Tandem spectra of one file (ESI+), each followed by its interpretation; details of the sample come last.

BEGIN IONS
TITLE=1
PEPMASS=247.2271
97.107 15
103.074 14 C5H11O2+ loss of C9H20O
109.126 15
191.053 11
229.145 12
229.174 11
229.217 100 C14H29O2+ loss of H2O
230.221 23
231.127 12
247.230 60
END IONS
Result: Tentative composition C14H31O3+. This scan alone may not settle the call. Estimated probability 0.74. Retention time: 7.0 min.

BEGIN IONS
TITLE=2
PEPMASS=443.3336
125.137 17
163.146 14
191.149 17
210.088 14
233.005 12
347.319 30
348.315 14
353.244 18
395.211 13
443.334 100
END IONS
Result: Tentative composition C23H48NaO6+. Another ion of the same compound would help confirm this. Retention time: 7.1 min.

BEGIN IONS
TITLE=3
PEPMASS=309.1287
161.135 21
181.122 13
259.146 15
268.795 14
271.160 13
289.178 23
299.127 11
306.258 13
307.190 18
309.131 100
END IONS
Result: Tentative composition C14H22NaO6+. Another ion of the same compound would help confirm this. Retention time: 6.6 min.

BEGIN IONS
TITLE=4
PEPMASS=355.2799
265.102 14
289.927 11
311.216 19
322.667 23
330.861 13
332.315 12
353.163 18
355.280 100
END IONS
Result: Tentative composition C21H39O4+. This scan alone may not settle the call. Retention time: 6.8 min.

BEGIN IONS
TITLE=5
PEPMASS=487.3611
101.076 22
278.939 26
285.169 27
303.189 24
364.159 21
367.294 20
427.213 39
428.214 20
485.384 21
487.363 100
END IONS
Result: Tentative composition C25H52NaO7+. Another ion of the same compound would help confirm this. Much of the strong signal is not assigned to this ion. Retention time: 6.9 min.

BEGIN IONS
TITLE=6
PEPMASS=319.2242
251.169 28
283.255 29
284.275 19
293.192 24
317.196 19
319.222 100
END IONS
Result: Tentative composition C18H32NaO3+. Another ion of the same compound would help confirm this. Retention time: 7.1 min.

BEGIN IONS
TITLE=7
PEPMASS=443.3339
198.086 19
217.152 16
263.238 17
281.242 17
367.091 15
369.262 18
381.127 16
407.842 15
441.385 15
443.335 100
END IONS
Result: Tentative composition C23H48NaO6+. Another ion of the same compound would help confirm this. Retention time: 6.8 min.

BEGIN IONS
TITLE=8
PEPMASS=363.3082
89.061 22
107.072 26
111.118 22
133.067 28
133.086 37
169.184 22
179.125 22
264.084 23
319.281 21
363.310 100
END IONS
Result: Composition C20H43O5+; not identified further. This scan alone may not settle the call. Much of the strong signal is not assigned to this ion. Retention time: 6.7 min.

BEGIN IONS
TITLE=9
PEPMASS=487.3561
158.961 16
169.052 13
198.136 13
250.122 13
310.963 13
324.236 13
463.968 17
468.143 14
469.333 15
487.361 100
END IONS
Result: Composition C25H52NaO7+; not identified further. Another ion of the same compound would help confirm this. Much of the strong signal is not assigned to this ion. Retention time: 6.8 min.

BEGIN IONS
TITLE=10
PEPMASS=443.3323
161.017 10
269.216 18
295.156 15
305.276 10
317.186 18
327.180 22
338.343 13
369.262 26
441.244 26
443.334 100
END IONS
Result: Tentative composition C23H48NaO6+. Another ion of the same compound would help confirm this. Much of the strong signal is not assigned to this ion. Retention time: 6.8 min.

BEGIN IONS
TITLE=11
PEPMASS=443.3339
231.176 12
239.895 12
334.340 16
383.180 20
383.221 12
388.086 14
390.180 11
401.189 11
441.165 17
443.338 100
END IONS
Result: Composition C23H48NaO6+; not identified further. Another ion of the same compound would help confirm this. Retention time: 6.7 min.

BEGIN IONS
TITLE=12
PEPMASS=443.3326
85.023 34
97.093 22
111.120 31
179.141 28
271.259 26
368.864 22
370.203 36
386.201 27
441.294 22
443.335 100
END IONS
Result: Tentative composition C23H48NaO6+. Another ion of the same compound would help confirm this. Much of the strong signal is not assigned to this ion. Retention time: 6.8 min.

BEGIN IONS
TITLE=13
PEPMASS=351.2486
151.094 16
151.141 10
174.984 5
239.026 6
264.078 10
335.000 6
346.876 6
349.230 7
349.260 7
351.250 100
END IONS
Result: Composition C19H36NaO4+; not identified further. Another ion of the same compound would help confirm this. Retention time: 6.8 min.

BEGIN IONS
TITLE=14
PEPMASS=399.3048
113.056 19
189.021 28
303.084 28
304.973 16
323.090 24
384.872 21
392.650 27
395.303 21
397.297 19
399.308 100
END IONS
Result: Tentative composition C21H44NaO5+. Another ion of the same compound would help confirm this. Retention time: 6.8 min.

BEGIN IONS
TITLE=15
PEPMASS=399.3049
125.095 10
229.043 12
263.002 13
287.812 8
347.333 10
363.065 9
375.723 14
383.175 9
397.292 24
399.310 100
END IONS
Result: Tentative composition C21H44NaO5+. Another ion of the same compound would help confirm this. Retention time: 6.8 min.

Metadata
Organism: Homo sapiens
MS platform: maXis
This injection: material: skin swab, armpit; method: reverse phase C18, positive ESI, Maxis Impact II; time: Week 6; clinical group: healthy
Data set: Lululemon clothes study
